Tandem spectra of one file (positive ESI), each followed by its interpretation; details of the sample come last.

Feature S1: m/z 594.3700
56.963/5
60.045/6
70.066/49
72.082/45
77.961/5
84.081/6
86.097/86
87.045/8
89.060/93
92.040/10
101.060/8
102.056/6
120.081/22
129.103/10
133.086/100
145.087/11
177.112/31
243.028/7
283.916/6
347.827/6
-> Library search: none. Formula: undetermined. By mass alone: 120.081 C8H10N+, 102.056 C4H8NO2+, 89.060 C4H9O2+, 87.045 C4H7O2+, 86.097 C5H12N+, 84.081 C5H10N+, 72.082 C4H10N+, 70.066 C4H8N+, 60.045 C2H6NO+. Often a marker: 120.081 (phenylalanine immonium), 89.060 (polyethylene glycol unit), 86.097 (leucine or isoleucine immonium); isomers are possible. RT = 441 s

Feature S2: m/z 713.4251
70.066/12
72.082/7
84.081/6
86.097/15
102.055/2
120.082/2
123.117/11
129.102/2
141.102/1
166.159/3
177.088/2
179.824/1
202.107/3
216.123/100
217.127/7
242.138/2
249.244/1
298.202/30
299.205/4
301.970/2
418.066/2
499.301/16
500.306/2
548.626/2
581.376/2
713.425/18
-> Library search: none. Formula: undetermined. By mass alone: 123.117 C9H15+, 86.097 C5H12N+, 84.081 C5H10N+, 72.082 C4H10N+, 70.066 C4H8N+. Often a marker: 86.097 (leucine or isoleucine immonium); isomers are possible. RT = 443 s

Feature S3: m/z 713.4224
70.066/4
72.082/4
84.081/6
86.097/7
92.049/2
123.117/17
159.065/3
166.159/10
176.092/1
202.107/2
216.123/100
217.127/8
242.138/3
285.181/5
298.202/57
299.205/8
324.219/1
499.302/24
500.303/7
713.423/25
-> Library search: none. Formula: undetermined. By mass alone: 123.117 C9H15+, 86.097 C5H12N+, 84.081 C5H10N+. RT = 459 s

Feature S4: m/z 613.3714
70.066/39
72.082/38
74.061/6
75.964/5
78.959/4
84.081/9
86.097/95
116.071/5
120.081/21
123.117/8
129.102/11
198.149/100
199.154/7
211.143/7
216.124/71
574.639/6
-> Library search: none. Formula: undetermined. By mass alone: 123.117 C9H15+, 120.081 C8H10N+, 116.071 C5H10NO2+, 86.097 C5H12N+, 84.081 C5H10N+, 74.061 C3H8NO+, 72.082 C4H10N+, 70.066 C4H8N+. Often a marker: 120.081 (phenylalanine immonium), 86.097 (leucine or isoleucine immonium), 70.066 (proline immonium); isomers are possible. RT = 460 s

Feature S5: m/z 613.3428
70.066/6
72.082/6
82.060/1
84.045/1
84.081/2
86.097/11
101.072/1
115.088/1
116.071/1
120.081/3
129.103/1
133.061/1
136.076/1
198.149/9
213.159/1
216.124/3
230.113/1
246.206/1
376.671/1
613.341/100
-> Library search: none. Formula: undetermined. By mass alone: 120.081 C8H10N+, 116.071 C5H10NO2+, 115.088 C5H11N2O+, 101.072 C4H9N2O+, 86.097 C5H12N+, 84.081 C5H10N+, 84.045 C4H6NO+, 72.082 C4H10N+, 70.066 C4H8N+. Often a marker: 120.081 (phenylalanine immonium), 86.097 (leucine or isoleucine immonium), 70.066 (proline immonium); isomers are possible. RT = 462 s

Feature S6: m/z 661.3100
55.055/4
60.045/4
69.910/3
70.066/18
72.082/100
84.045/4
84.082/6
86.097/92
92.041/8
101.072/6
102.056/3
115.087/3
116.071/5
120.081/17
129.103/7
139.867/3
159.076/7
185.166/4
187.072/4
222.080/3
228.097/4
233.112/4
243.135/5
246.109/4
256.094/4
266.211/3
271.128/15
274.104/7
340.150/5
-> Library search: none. Formula: undetermined. By mass alone: 120.081 C8H10N+, 116.071 C5H10NO2+, 101.072 C4H9N2O+, 86.097 C5H12N+, 84.082 C5H10N+, 72.082 C4H10N+, 70.066 C4H8N+. Often a marker: 120.081 (phenylalanine immonium), 86.097 (leucine or isoleucine immonium), 70.066 (proline immonium); isomers are possible. RT = 463 s

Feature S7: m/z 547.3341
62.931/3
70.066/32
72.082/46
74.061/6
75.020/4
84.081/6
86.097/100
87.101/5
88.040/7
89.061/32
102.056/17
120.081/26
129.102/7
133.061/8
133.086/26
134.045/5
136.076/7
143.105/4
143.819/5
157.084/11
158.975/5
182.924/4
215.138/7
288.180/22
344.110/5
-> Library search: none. Formula: undetermined. By mass alone: 120.081 C8H10N+, 102.056 C4H8NO2+, 89.061 C4H9O2+, 88.040 C3H6NO2+, 86.097 C5H12N+, 84.081 C5H10N+, 74.061 C3H8NO+, 72.082 C4H10N+, 70.066 C4H8N+. Often a marker: 120.081 (phenylalanine immonium), 89.061 (polyethylene glycol unit), 86.097 (leucine or isoleucine immonium); isomers are possible. RT = 464 s

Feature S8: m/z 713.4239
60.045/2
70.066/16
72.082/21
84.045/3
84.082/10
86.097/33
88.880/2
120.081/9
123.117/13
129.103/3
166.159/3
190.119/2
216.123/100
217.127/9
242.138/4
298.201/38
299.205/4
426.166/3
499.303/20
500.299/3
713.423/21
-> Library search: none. Formula: undetermined. By mass alone: 123.117 C9H15+, 120.081 C8H10N+, 86.097 C5H12N+, 84.082 C5H10N+, 72.082 C4H10N+, 70.066 C4H8N+. Often a marker: 86.097 (leucine or isoleucine immonium), 70.066 (proline immonium); isomers are possible. RT = 467 s

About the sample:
Species: Nostoc punctiforme
Instrument: Q Exactive
Preparation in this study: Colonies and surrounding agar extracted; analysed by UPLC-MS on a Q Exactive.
Strain: ATCC 29133 (PCC 73102)
Extract: colony and surrounding agar
Genotype: pks2 knockout
Study: Nostoc punctiforme ATCC 29133
Accession: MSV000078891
